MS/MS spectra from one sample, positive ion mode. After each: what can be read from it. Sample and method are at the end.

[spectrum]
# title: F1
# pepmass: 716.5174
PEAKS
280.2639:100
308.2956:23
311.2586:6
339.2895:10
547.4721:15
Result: Fragments: 547.4721 C35H63O4+, 339.2895 C21H39O3+, 308.2956 C20H38NO+, 280.2639 C18H34NO+. Ion C39H75NO8P+, likely [M+H]+ of C39H74NO8P; structure open. Likely class: Glycerophospholipids. Estimated probability 0.81. RT 19.3 min.
Structure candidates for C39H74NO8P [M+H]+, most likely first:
CCCCCCC=CCCCCCCCC(=O)NCCOP(=O)(O)OCC(O)COC(=O)CCCCCCCC=CCCCCCCCC, p=0.11
CCCCCCC=CCCCCCCCCCC(=O)NCCOP(=O)(O)OCC(O)COC(=O)CCCCCCCC=CCCCCCC, p=0.05
none of these, p=0.84

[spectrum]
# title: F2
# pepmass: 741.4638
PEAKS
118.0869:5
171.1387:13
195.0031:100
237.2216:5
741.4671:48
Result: Ion formula probably C38H71NaO10P+. RT 19.1 min.

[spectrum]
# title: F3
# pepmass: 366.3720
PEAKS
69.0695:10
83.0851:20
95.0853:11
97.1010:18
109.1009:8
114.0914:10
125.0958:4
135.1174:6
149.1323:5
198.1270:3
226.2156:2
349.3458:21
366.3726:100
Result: Mass differences fit NH3 to 349.3458. Fragments: 349.3458 C24H45O+, 97.1010 C7H13+, 83.0851 C6H11+. Ion C24H48NO+, likely [M+H]+ of C24H47NO; structure open. Estimated probability 0.93. RT 20.2 min.

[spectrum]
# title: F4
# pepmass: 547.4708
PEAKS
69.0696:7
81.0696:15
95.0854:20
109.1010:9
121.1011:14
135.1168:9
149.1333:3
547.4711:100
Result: Formula candidates: C35H63O4+ (score 0.83, explains 100%). Under C35H63O4+: main product ions: 121.1011 C9H13+, 109.1010 C8H13+, 95.0854 C7H11+, 81.0696 C6H9+. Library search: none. RT 19.1 min.

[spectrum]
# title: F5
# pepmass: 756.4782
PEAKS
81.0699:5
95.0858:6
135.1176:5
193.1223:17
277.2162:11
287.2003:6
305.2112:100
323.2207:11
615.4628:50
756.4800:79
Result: By mass alone: 95.0858 C7H11+. Formula candidates: C40H71NO10P+ (score 0.18, explains 100%); C38H72NNaO10P+ (score 0.08, explains 100%). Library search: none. RT 15.5 min.

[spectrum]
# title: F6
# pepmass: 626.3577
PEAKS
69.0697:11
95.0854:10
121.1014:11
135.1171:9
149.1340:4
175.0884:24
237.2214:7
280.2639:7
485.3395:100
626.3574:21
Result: Mass differences fit C2H8NO4P to 485.3395. By mass alone: 121.1014 C9H13+, 95.0854 C7H11+, 69.0697 C5H9+. Formula: undetermined. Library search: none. RT 15.6 min.

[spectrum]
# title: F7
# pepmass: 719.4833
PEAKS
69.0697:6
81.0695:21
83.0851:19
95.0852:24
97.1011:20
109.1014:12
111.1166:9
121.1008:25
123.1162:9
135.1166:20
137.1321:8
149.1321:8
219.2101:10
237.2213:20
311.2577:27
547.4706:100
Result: Peaks explained: 547.4706 C35H63O4+, 311.2577 C19H35O3+, 121.1008 C9H13+, 95.0852 C7H11+. Ion formula probably C38H72O10P+. RT 19.2 min.

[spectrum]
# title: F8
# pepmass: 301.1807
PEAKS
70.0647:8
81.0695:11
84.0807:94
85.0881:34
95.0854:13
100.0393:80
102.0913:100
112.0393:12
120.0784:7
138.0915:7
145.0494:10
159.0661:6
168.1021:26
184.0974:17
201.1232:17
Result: By mass alone: 100.0393 C4H6NO2+, 95.0854 C7H11+, 84.0807 C5H10N+. Often a marker: 84.0807 (lysine or pipecolate immonium); isomers are possible. Formula: undetermined. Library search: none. RT 5.4 min.

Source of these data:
Organism or sample type: Pseudoalteromonas
MS platform: impact II
Preparation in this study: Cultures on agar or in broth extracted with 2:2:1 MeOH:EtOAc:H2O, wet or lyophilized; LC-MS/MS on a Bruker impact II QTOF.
Strain: CnMc7-37
Extract: Lyophilized
Medium: broth
Study: Bacterial Isolates from Scleractinia Coral
MassIVE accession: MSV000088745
